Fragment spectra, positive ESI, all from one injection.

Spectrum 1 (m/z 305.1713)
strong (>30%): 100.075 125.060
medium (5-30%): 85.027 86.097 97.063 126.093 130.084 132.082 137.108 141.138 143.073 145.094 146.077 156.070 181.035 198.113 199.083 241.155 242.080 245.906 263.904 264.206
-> Tentative composition C13H25N2O6+. A better scan would help confirm this. Confidence 0.81. Observed at 63 s.
Peaks:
  86.097 C5H12N+
  100.075 C5H10NO+
  125.060 C7H9O2+
  137.108 C8H13N2+
  141.138 C8H17N2+
  198.113 C10H16NO3+
  241.155 C12H21N2O3+ (CH2O2 + H2O lost)

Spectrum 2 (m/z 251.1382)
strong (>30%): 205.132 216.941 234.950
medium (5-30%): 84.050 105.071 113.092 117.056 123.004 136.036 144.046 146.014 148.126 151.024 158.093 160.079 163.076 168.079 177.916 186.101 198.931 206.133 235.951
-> Neutral losses: CH2O2 to 205.132. Observed at 65 s.

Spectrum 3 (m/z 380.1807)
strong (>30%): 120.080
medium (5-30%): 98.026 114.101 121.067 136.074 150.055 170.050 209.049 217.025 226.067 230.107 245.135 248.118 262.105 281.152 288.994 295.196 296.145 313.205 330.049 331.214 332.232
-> Fragments with one fitting formula: 120.080 C8H10N+. Observed at 79 s.

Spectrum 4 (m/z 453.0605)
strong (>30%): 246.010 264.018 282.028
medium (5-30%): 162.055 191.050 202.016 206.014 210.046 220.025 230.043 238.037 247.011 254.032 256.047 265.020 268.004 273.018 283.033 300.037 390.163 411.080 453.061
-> Ranked ion formulas (unconfirmed): C18H17N2O10S+ (93% of fragment height). Observed at 97 s.

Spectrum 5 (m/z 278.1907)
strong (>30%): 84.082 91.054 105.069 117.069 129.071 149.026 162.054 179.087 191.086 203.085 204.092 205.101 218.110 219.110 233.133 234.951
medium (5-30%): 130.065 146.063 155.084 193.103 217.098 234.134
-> Ion formula C20H24N+; adduct and structure open. A better scan would help confirm this. Observed at 105 s.

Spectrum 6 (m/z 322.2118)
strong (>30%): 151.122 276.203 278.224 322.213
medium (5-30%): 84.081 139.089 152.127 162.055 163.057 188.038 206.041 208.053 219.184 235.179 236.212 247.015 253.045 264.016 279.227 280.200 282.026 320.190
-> Tentative composition C17H28N3O3+. A better scan would help confirm this. Observed at 109 s.

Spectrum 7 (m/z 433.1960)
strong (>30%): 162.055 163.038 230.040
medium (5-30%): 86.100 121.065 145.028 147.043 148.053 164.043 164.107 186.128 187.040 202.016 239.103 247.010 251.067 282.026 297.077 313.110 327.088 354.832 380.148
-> Tentative composition C22H29N2O7+. A better scan would help confirm this. Confidence 0.61. Observed at 113 s.
Peaks:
  121.065 C8H9O+
  145.028 C9H5O2+
  162.055 C9H8NO2+
  163.038 C9H7O3+
  164.107 C10H14NO+
  186.128 C13H16N+
  239.103 C11H15N2O4+
  251.067 C11H11N2O5+
  313.110 C21H15NO2+•
  380.148 C22H22NO5+ (2 H2O + NH3 lost)

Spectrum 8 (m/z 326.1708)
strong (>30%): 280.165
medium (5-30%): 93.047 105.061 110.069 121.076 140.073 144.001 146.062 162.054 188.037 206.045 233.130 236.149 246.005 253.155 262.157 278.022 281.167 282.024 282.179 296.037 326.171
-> Neutral losses: CH2O2 to 280.165. Fragments with one fitting formula: 121.076 C7H9N2+. Ranked ion formulas (unconfirmed): C15H24N3O5+ (31% of fragment height). Observed at 114 s.

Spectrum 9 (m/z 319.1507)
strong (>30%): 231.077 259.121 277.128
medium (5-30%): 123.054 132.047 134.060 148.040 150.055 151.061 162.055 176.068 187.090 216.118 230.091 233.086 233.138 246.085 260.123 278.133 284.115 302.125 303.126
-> C14H19N6O3+; most likely C14H18N6O3 as [M+H]+. No structure assigned. A better scan would help confirm this. Confidence 0.71. Observed at 118 s.
Peaks:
  123.054 C6H7N2O+
  134.060 C8H8NO+
  150.055 C8H8NO2+
  151.061 C6H7N4O+
  162.055 C9H8NO2+
  176.068 C8H8N4O+•
  231.077 C12H11N2O3+ (C2H8N4 lost)
  277.128 C13H17N4O3+ (CH2N2 lost)
  284.115 C14H14N5O2+ (H2O + NH3 lost)
  302.125 C14H16N5O3+ (NH3 lost)

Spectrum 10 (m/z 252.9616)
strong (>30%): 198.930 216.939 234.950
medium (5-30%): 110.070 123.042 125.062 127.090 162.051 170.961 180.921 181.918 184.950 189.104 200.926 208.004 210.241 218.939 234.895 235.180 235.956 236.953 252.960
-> Likely inorganic or metal-containing ion. A better scan would help confirm this. Confidence 0.78. Observed at 121 s.

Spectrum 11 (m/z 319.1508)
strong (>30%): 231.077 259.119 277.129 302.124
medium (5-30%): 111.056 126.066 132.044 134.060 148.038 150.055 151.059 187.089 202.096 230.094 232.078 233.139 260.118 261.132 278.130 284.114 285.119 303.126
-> Tentative composition C14H19N6O3+. A better scan would help confirm this. Confidence 0.72. Observed at 122 s.
Peaks:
  111.056 C5H7N2O+
  126.066 C5H8N3O+
  132.044 C8H6NO+
  134.060 C8H8NO+
  148.038 C8H6NO2+
  150.055 C8H8NO2+
  202.096 C11H12N3O+
  231.077 C12H11N2O3+ (C2H8N4 lost)
  233.139 C12H17N4O+ (C2H2N2O2 lost)
  259.119 C13H15N4O2+ (CH4N2O lost)
  277.129 C13H17N4O3+ (CH2N2 lost)
  284.114 C14H14N5O2+ (H2O + NH3 lost)
  302.124 C14H16N5O3+ (NH3 lost)

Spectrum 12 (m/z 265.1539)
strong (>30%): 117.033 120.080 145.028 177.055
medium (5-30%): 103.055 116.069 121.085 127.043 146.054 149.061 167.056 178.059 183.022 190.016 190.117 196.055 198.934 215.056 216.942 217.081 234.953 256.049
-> C14H21N2O3+; most likely C14H20N2O3 as [M+H]+. No structure assigned. Observed at 122 s.

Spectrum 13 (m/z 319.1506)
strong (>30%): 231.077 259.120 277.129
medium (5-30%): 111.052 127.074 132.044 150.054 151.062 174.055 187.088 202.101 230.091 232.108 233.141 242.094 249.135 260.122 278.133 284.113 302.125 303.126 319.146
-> Tentative composition C14H19N6O3+. A better scan would help confirm this. Confidence 0.74. Observed at 123 s.
Peaks:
  127.074 C7H11O2+
  132.044 C8H6NO+
  150.054 C8H8NO2+
  151.062 C6H7N4O+
  174.055 C10H8NO2+
  231.077 C12H11N2O3+ (C2H8N4 lost)
  232.108 C12H14N3O2+ (C2H5N3O lost)
  249.135 C12H17N4O2+ (C2H2N2O lost)
  259.120 C13H15N4O2+ (CH4N2O lost)
  277.129 C13H17N4O3+ (CH2N2 lost)
  284.113 C14H14N5O2+ (H2O + NH3 lost)
  302.125 C14H16N5O3+ (NH3 lost)

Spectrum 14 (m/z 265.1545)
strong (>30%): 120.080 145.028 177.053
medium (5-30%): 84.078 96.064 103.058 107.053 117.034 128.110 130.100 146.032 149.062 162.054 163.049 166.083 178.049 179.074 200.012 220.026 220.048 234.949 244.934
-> C14H21N2O3+; most likely C14H20N2O3 as [M+H]+. No structure assigned. Observed at 123 s.

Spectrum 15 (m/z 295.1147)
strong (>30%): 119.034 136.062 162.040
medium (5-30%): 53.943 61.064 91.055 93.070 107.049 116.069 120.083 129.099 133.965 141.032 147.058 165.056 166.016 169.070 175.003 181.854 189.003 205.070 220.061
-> Tentative composition C11H15N6O4+. A better scan would help confirm this. Confidence 0.84. Observed at 135 s.
Peaks:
  61.064 C3H9O+
  93.070 C7H9+
  107.049 C7H7O+
  136.062 C5H6N5+
  162.040 C6H4N5O+

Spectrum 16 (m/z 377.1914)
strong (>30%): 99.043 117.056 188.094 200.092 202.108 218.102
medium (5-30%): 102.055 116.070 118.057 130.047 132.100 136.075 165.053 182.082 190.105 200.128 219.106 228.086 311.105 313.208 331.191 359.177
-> Tentative composition C16H29N2O8+. Confidence 0.54. Observed at 141 s.
Candidates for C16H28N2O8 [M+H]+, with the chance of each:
  CCOC(=O)CN(CCN(CC(=O)OCC)CC(=O)OCC)CC(=O)O (6%)
  CCOC(=O)C(O)CC(=O)NC(C(=O)NC(C(=O)O)C(C)CC)C(C)O (3%)
  CC=C(NCC(=O)C(O)C(O)C(O)CO)C(=O)NC(CC(C)C)C(=O)O (in silico) (3%)
  not listed (88%)
Peaks:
  99.043 C5H7O2+
  102.055 C4H8NO2+
  116.070 C5H10NO2+
  136.075 C8H10NO+
  182.082 C9H12NO3+
  188.094 C11H12N2O+•
  200.092 C9H14NO4+
  200.128 C10H18NO3+
  202.108 C9H16NO4+
  218.102 C9H16NO5+
  228.086 C10H14NO5+

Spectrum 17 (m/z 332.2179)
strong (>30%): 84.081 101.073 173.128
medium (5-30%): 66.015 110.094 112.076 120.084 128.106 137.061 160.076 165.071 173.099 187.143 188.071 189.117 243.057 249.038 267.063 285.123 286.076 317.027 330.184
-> Tentative composition C15H30N3O5+. Some main peaks are unassigned, so the spectrum may be mixed. Observed at 141 s.

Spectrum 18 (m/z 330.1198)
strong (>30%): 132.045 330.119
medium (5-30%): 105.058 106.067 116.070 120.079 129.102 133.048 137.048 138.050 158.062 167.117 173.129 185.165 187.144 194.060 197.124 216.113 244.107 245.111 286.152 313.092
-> Tentative composition C15H16N5O4+. A better scan would help confirm this. Confidence 0.88. Observed at 143 s.
Peaks:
  105.058 C7H7N+•
  132.045 C8H6NO+
  137.048 C7H7NO2+•
  194.060 C13H8NO+
  216.113 C12H14N3O+
  244.107 C13H14N3O2+ (C2H2N2O2 lost)
  313.092 C15H13N4O4+ (NH3 lost)
  330.119 C15H16N5O4+ (precursor)

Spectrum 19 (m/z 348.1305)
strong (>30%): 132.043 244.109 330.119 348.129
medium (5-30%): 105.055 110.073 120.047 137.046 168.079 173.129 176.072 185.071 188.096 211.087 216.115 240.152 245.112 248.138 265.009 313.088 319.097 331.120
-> Neutral losses: H2O to 330.119. Fragments with one fitting formula: 105.055 C4H9O3+. Observed at 146 s.

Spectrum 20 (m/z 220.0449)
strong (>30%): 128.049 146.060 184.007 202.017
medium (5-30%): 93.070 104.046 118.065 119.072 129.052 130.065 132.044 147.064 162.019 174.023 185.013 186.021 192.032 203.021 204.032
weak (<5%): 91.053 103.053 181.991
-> Not annotated. Observed at 156 s.

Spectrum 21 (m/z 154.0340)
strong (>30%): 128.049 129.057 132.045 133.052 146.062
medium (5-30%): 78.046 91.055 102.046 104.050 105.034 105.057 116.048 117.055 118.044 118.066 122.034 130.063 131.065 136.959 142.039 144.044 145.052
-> Fragments with one fitting formula: 104.050 C7H6N+. Observed at 157 s.

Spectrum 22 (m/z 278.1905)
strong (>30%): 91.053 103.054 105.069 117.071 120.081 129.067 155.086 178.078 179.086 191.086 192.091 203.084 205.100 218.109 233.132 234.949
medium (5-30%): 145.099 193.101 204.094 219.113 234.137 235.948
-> Ion formula C20H24N+; adduct and structure open. Observed at 170 s.

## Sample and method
Sample origin: Mus musculus
Mass spectrometer: maXis
Study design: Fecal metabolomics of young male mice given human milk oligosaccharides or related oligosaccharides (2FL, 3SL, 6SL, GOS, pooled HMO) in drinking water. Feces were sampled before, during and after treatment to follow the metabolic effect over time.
Sample metadata: material: feces; method: C18 reverse phase, positive ESI LC-MS/MS; treatment stage: Post-treatment; time: day after treatment: d13; treatment: 6SL in drinking water
Tags: Metabolomics
